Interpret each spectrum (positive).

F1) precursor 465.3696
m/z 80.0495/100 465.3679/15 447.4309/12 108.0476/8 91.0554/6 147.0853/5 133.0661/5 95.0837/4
Low-mass fragments fit 91.0554 C7H7+, 80.0495 C5H6N+. Ranked ion formulas (unconfirmed): C27H49N2O4+ (score 0.14, explains 55%). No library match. RT 9.0 min.

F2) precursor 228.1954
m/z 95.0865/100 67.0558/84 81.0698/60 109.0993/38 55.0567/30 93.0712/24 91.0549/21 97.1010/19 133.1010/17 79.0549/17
Composition C13H26NO2+; not identified further. Class: Fatty Acyls. A better scan would help confirm this. (p = 0.98). RT 9.0 min.
Assigned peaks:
- 133.1010 C10H13+ (loss of C3H13NO2)
- 97.1010 C7H13+
- 95.0865 C7H11+
- 91.0549 C7H7+
- 81.0698 C6H9+
- 79.0549 C6H7+

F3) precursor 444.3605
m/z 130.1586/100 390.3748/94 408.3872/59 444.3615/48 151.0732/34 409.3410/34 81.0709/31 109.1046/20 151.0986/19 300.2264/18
Low-mass fragments fit 130.1586 C8H20N+, 81.0709 C6H9+. No confident formula. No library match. RT 9.0 min.

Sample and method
Source given for the study: unidentified soil organisms
Mass spectrometer: TripleTOF 5600
Material: soil
Method: positive mode, TripleTOF 5600
Study: Nitrogen deposition soil samples
